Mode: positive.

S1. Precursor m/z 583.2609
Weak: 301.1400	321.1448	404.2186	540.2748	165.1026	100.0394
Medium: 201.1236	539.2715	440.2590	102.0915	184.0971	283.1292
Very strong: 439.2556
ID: Losses from the precursor: CO2 to 539.2715. Small ions: 102.0915 C5H12NO+. Elutes at 2.1 min.

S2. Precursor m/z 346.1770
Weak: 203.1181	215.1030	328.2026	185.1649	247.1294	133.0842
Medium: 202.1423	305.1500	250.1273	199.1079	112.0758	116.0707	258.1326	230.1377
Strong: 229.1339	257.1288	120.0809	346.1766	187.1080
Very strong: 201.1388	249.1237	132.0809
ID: Ranked ion formulas (unconfirmed): C18H24N3O4+, score 0.71. If right, neutral C18H23N3O4, [M+H]+. Assuming C18H24N3O4+: fragments: 305.1500 C16H21N2O4+, 257.1288 C15H17N2O2+, 249.1237 C13H17N2O3+, 229.1339 C14H17N2O+, 201.1388 C13H17N2+, 199.1079 C9H15N2O3+, 187.1080 C8H15N2O3+, 132.0809 C9H10N+, 120.0809 C8H10N+, 116.0707 C5H10NO2+, 112.0758 C6H10NO+. Elutes at 2.1 min.

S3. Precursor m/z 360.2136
Weak: 116.0708	185.0559	243.1342	185.1078	130.0501	215.0820	214.1635
Medium: 343.1292	215.1394 [C10H19N2O3+]	197.1288 [C10H17N2O2+]	201.1235 [C9H17N2O3+]	118.0864 [C5H12NO2+]	186.1686	129.1024 [C6H13N2O+]	343.0940	132.1022 [C6H14NO2+]	183.1131 [C9H15N2O2+]
Strong: 213.1601 [C11H21N2O2+]	158.0968 [C11H12N+]	247.1293 [C10H19N2O5+]	148.0607 [C5H10NO4+]
Very strong: 185.1651 [C10H21N2O+]
ID: [M+H]+ of C16H29N3O6; a weak lead is Ile-Val-Glu, CCC(C)C(N)C(=O)NC(C(=O)NC(CCC(=O)O)C(=O)O)C(C)C or something close to it. Elutes at 2.1 min.

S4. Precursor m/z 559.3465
Medium: 441.2353 [C20H33N4O7+]	110.0714 [C5H8N3+]	183.1132 [C9H15N2O2+]	100.0760 [C5H10NO+]	318.2212	453.1717	242.1220	264.1423	189.0876 [C7H13N2O4+]	156.0769 [C6H10N3O2+]	155.1179 [C8H15N2O+]	247.1440 [C14H19N2O2+]
Strong: 201.1237 [C9H17N2O3+]	129.1026 [C6H13N2O+]	263.1399 [C14H19N2O3+]	116.0708 [C5H10NO2+]	319.2354
Very strong: 317.2190 [C14H29N4O4+]	559.3459 [C25H47N6O8+ (precursor)]	199.1080 [C9H15N2O3+]	241.1186 [C11H17N2O4+]	243.1343 [C11H19N2O4+]
ID: [M+H]+ of C25H46N6O8; a weak lead is CC(=O)N(O)CCCCCNC(=O)CCC(=O)N(O)CCCCCNC(=O)CCC(=O)NCCCCNC=O or something close to it. Elutes at 2.1 min.
Candidates for C25H46N6O8 [M+H]+, with the chance of each: CC(=O)N(O)CCCCCNC(=O)CCC(=O)N(O)CCCCCNC(=O)CCC(=O)N(O)CCCC=CN (in silico) (0.06) | CC(=O)N(O)CCCCCNC(=O)CCC(=O)N(O)CCCCCNC(=O)CCC(=O)NCCCCNC=O (0.04) | something else (0.90)

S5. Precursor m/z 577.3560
Medium: 199.1082 [C9H15N2O3+]	443.2510 [C20H35N4O7+]	476.2715 [C20H38N5O8+]	117.1024 [C5H13N2O+]	401.2412	319.2350 [C14H31N4O4+]	534.3028	129.1026 [C6H13N2O+]	477.2758	189.0873 [C7H13N2O4+]	183.1130 [C9H15N2O2+]	116.0710 [C5H10NO2+]	213.1237 [C10H17N2O3+]	244.1376	165.1026 [C9H13N2O+]
Strong: 335.2296 [C14H31N4O5+]	559.3456 [C25H47N6O8+ (H2O lost)]	317.2188 [C14H29N4O4+]	263.1395 [C14H19N2O3+]
Very strong: 243.1344 [C11H19N2O4+]	577.3569 [C25H49N6O9+ (precursor)]	201.1236 [C9H17N2O3+]
ID: [M+H]+ of C25H48N6O9; a weak lead is CC(=O)N(O)CCCCCNC(=O)CCC(=O)N(O)CCCCCNC(=O)CCC(=O)NCCCCCN(O)O or something close to it. Elutes at 2.1 min.
Candidates for C25H48N6O9 [M+H]+, with the chance of each: CC(=O)N(O)CCCCCNC(=O)CCC(=O)N(O)CCCCCNC(=O)CCC(=O)N(O)CCCC(O)CN (in silico) (0.07) | CC(=O)N(O)CCCCCNC(=O)CCC(=O)N(O)CCCCCNC(=O)CCC(=O)NCCCCCN(O)O (0.07) | CC(=O)N(O)CCCCCNC(=O)CCC(=O)N(O)CCCCCNC(=O)C(O)CC(=O)N(O)CCCCCN (in silico) (0.03) | something else (0.83)

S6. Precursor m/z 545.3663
Weak: 409.2448	268.1376	100.0393
Medium: 201.1234 [C9H17N2O3+]	367.2343 [C18H31N4O4+]	345.2499 [C16H33N4O4+]	386.2481	185.1286 [C9H17N2O2+]	428.2586	303.2393 [C14H31N4O3+]	168.1021 [C9H14NO2+]	183.1129 [C9H15N2O2+]	161.1286 [C7H17N2O2+]	285.1447 [C13H21N2O5+]
Strong: 267.1341 [C13H19N2O4+]	243.1341 [C11H19N2O4+]
Very strong: 545.3660 [C25H49N6O7+ (precursor)]	385.2448 [C18H33N4O5+]	427.2554 [C20H35N4O6+]
ID: [M+H]+ of C25H48N6O7; a weak lead is CC(=O)N(O)CCCCCNC(=O)CCC(=O)NCCCCCNC(=O)CCC(=O)N(O)CCCCCN or something close to it. Class: Fatty Acyls. Elutes at 2.1 min.
Candidates for C25H48N6O7 [M+H]+, with the chance of each: CC(=O)N(O)CCCCCNC(=O)CCC(=O)NCCCCCNC(=O)CCC(=O)N(O)CCCCCN (0.28) | CC(=O)N(O)CCCCCNC(=O)CCC(=O)N(O)CCCCCNC(=O)CCC(=O)NCCCCCN (0.12) | something else (0.60)

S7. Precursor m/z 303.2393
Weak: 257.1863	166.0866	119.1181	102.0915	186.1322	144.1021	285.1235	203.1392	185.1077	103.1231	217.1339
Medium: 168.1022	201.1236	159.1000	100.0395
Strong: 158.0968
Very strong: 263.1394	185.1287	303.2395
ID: Likely formula C14H30N4O3 ([M+H]+, ion C14H31N4O3+). Elutes at 2.1 min.

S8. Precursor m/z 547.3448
Weak: 306.2221	105.1023	202.1270	144.1020	154.0864	102.0914	387.2241
Medium: 443.2504 [C20H35N4O7+]	187.1079 [C8H15N2O3+]	401.2399 [C18H33N4O6+]	244.1378	361.2450 [C16H33N4O5+]	183.1130 [C9H15N2O2+]	165.1024 [C9H13N2O+]
Strong: 305.2186 [C13H29N4O4+]
Very strong: 243.1342 [C11H19N2O4+]	201.1235 [C9H17N2O3+]	547.3452 [C24H47N6O8+ (precursor)]
ID: Tentatively CC(=O)N(O)CCCCCNC(=O)CCC(=O)N(O)CCCCCNC(=O)CCC(=O)N(O)CCCCN (C24H46N6O8, [M+H]+). Class: Fatty Acyls. Elutes at 2.2 min.
Candidates for C24H46N6O8 [M+H]+, with the chance of each: CC(=O)N(O)CCCCCNC(=O)CCC(=O)N(O)CCCCCNC(=O)CCC(=O)N(O)CCCCN (0.52) | something else (0.48)

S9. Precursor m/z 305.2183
Weak: 136.0758	138.0915	169.0974
Medium: 154.0864 [C8H12NO2+]	100.0394 [C4H6NO2+]	102.0914 [C5H12NO+]	165.1025 [C9H13N2O+]	202.1270	263.1393	264.1429	112.0758 [C6H10NO+]
Strong: 305.2187 [C13H29N4O4+ (precursor)]	265.1162	105.1024 [C4H13N2O+]	187.1079 [C8H15N2O3+]
Very strong: 201.1235 [C9H17N2O3+]
ID: Likely formula C13H28N4O4 ([M+H]+, ion C13H29N4O4+). Elutes at 2.2 min.
Candidates for C13H28N4O4 [M+H]+, with the chance of each: NCCCCN(O)C(=O)CCC(=O)NCCCCCNO (in silico) (0.13) | NCCCCCN(O)C(=O)CCC(=O)NCCCCNO (in silico) (0.07) | something else (0.80)

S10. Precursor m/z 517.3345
Medium: 119.1181 [C5H15N2O+]	401.2404 [C18H33N4O6+]	100.0758 [C5H10NO+]	166.0865 [C9H12NO2+]	283.1292 [C13H19N2O5+]	102.0915 [C5H12NO+]	317.2188 [C14H29N4O4+]	320.2378	399.2244 [C18H31N4O6+]	276.1433	116.0708 [C5H10NO2+]	154.0865 [C8H12NO2+]	100.0395 [C4H6NO2+]
Strong: 199.1080 [C9H15N2O3+]	219.1343 [C9H19N2O4+]	316.1508 [C13H22N3O6+]	153.1024 [C8H13N2O+]
Very strong: 517.3351 [C23H45N6O7+ (precursor)]	319.2345 [C14H31N4O4+]	201.1236 [C9H17N2O3+]	181.0974 [C9H13N2O2+]	275.1394 [C15H19N2O3+]
ID: [M+H]+ of C23H44N6O7; a weak lead is abloxime / IC202C, NCCCCCN(O)C(=O)CCC(=O)NCCCCCN(O)C(=O)CCC(=O)NCCCCC=NO or something close to it. Elutes at 2.2 min.

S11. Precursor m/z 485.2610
Weak: 198.1321	141.0660	129.0660
Medium: 225.1236 [C11H17N2O3+]	244.1379
Strong: 132.1020 [C6H14NO2+]
Very strong: 243.1342 [C11H19N2O4+]	197.1286 [C10H17N2O2+]
ID: Ion formula probably C22H37N4O8+. Elutes at 2.2 min.

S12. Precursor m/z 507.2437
Weak: 359.1354	264.1429	175.1192	243.1345	259.1086	169.0763	287.1507
Medium: 394.1724 [C17H27N2NaO7+•]	110.0715 [C5H8N3+]	116.0708 [C5H10NO2+]	463.2677	266.1195	129.1026 [C6H13N2O+]	136.0758 [C8H10NO+]	376.1624	235.1084 [C12H15N2O3+]	263.1399 [C14H19N2O3+]	231.1130 [C13H15N2O2+]	156.0770 [C6H10N3O2+]	264.0638	120.0810 [C8H10N+]
Very strong: 265.1164 [C11H18N2NaO4+]
ID: Ion formula probably C22H36N4NaO8+. Elutes at 2.2 min.

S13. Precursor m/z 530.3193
Medium: 311.2085 [C15H27N4O3+]	372.2326	241.1185 [C11H17N2O4+]	367.2716 [C19H35N4O3+]	268.2024 [C14H26N3O2+]
Strong: 239.1395 [C12H19N2O3+]	155.1182 [C8H15N2O+]	258.1454 [C11H20N3O4+]	355.2347 [C17H31N4O4+]	212.1397 [C10H18N3O2+]	486.3297 [C23H44N5O6+ (CO2 lost)]	129.1024 [C6H13N2O+]	132.0658 [C5H10NO3+]	237.1603 [C13H21N2O2+]	353.2192 [C17H29N4O4+]	256.1661 [C12H22N3O3+]	254.1869 [C13H24N3O2+]	282.1819 [C14H24N3O3+]	221.1291 [C12H17N2O2+]	399.2247 [C18H31N4O6+]
Very strong: 286.1402 [C12H20N3O5+]	371.2296 [C17H31N4O5+]
ID: Ion formula probably C24H44N5O8+. Elutes at 2.2 min.

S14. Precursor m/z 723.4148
Medium: 561.3615 [C25H49N6O8+]	639.3724	409.2453 [C20H33N4O5+]	705.4042 [C31H57N6O12+ (H2O lost)]	397.2453 [C19H33N4O5+]	670.3857	401.2401 [C18H33N4O6+]	445.2663 [C20H37N4O7+]	723.4148 [C31H59N6O13+ (precursor)]	244.1380	309.1450 [C15H21N2O5+]	651.3726	319.2346 [C14H31N4O4+]	361.2453 [C16H33N4O5+]	197.1287 [C10H17N2O2+]	183.1131 [C9H15N2O2+]
Strong: 201.1236 [C9H17N2O3+]	669.3828 [C31H53N6O10+ (3 H2O lost)]	427.2558 [C20H35N4O6+]	443.2506 [C20H35N4O7+]	227.1394 [C11H19N2O3+]
Very strong: 243.1344 [C11H19N2O4+]
ID: [M+H]+ of C31H58N6O13; a weak lead is CC(=O)N(O)CCCCCNC(=O)CCC(=O)N(O)CCCCCNC(=O)CCC(=O)N(O)CCCCCNCC1(O)OC(CO)C(O)C1O or something close to it. Class: Organooxygen compounds. Elutes at 2.2 min.
Candidates for C31H58N6O13 [M+H]+, with the chance of each: CC(=O)N(O)CCCCCNC(=O)CCC(=O)N(O)CCCCCNC(=O)CCC(=O)N(O)CCCCCNCC1(O)OC(CO)C(O)C1O (0.39) | something else (0.61)

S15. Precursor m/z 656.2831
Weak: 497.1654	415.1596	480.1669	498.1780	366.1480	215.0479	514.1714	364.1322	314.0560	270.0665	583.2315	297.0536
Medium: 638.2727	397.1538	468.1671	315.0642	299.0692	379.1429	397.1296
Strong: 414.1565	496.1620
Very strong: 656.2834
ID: Losses from the precursor: H2O to 638.2727. Elutes at 2.3 min.

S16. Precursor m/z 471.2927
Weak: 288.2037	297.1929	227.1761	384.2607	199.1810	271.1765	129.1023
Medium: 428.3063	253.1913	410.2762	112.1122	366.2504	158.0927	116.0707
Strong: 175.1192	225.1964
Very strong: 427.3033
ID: Losses from the precursor: CO2 to 427.3033. Small ions: 112.1122 C7H14N+. Elutes at 2.3 min.

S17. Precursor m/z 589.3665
Weak: 199.1078 [C9H15N2O3+]	347.1654	329.2173 [C13H27N7O3+•]	166.0865 [C9H12NO2+]	227.1392 [C11H19N2O3+]	328.1512 [C14H22N3O6+]	146.1289 [C6H16N3O+]	311.2083 [C15H27N4O3+]	228.1061	231.0975 [C9H15N2O5+]	229.1299 [C9H17N4O3+]	183.1132 [C9H15N2O2+]	443.2509 [C20H35N4O7+]
Medium: 227.1031 [C10H15N2O4+]	243.1344 [C11H19N2O4+]	201.1235 [C9H17N2O3+]	346.1613 [C14H24N3O7+]	111.0919 [C6H11N2+]	228.1345 [C10H18N3O3+]	346.2456 [C15H32N5O4+]	129.1023 [C6H13N2O+]
Very strong: 589.3708 [C25H49N8O8+ (precursor)]
ID: Ion formula probably C25H49N8O8+. A better scan would help confirm this. Elutes at 2.4 min.

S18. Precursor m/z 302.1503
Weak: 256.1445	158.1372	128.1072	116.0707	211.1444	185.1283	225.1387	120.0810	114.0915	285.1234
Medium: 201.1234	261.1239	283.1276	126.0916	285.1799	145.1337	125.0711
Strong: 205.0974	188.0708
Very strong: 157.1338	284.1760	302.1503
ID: Ion formula probably C16H20N3O3+. A better scan would help confirm this. Elutes at 2.4 min.

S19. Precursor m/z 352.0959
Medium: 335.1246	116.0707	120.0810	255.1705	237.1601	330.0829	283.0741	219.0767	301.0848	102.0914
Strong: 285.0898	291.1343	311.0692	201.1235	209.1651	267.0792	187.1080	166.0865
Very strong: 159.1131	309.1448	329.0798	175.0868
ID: Small ions: 166.0865 C9H12NO2+, 120.0810 C8H10N+, 116.0707 C5H10NO2+, 102.0914 C5H12NO+. Elutes at 2.4 min.

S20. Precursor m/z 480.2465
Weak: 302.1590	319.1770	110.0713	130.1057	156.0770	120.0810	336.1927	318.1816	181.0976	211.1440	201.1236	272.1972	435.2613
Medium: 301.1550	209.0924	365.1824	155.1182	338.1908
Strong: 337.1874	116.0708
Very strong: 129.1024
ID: Small ions: 155.1182 C8H15N2O+, 129.1024 C6H13N2O+, 116.0708 C5H10NO2+. Elutes at 2.4 min.

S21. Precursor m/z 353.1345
Medium: 207.1132 [C11H15N2O2+]	201.1235 [C9H17N2O3+]	310.1477	279.1495	219.0768 [C11H11N2O3+]	147.0919 [C9H11N2+]	353.1350 [C16H21N2O7+ (precursor)]	116.0707 [C5H10NO2+]	217.0973 [C12H13N2O2+]	189.1025 [C11H13N2O+]	209.1652	292.1383	329.0800	120.0809 [C8H10N+]	273.1241 [C15H17N2O3+ (CH4O4 lost)]
Strong: 144.0810 [C10H10N+]	335.1243 [C16H19N2O6+ (H2O lost)]	159.1131 [C7H15N2O2+]	222.0224
Very strong: 175.0869 [C10H11N2O+]	309.1450 [C15H21N2O5+ (CO2 lost)]	291.1343 [C15H19N2O4+ (CH2O3 lost)]
ID: Tentatively Cc1cc2nc(C(=O)O)c(=O)n(CC(O)C(O)C(O)CO)c2cc1C (C16H20N2O7, [M+H]+). Class: Diazanaphthalenes. Elutes at 2.4 min.
Candidates for C16H20N2O7 [M+H]+, with the chance of each: Cc1cc2nc(C(=O)O)c(=O)n(CC(O)C(O)C(O)CO)c2cc1C (0.67) | something else (0.33)

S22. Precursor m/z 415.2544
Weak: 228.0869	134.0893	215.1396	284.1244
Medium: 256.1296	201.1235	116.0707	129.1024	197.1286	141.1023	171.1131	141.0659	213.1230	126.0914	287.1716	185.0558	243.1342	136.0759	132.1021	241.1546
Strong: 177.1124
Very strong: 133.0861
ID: Small ions: 171.1131 C8H15N2O2+, 141.1023 C7H13N2O+, 141.0659 C6H9N2O2+, 133.0861 C6H13O3+, 129.1024 C6H13N2O+, 126.0914 C7H12NO+, 116.0707 C5H10NO2+. Often a marker: 133.0861 (polyethylene glycol unit); isomers are possible. Elutes at 2.4 min.

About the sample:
Source: Flavobacterium sp. FV08
MS platform: Q Exactive
Medium: R2A
Strain: Flavobacterium sp. FV08
Method: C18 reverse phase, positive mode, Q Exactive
Extract: methanol-water (1:1)
Material: culture supernatant
Study: Populus trees 153 microbial isolates
Accession: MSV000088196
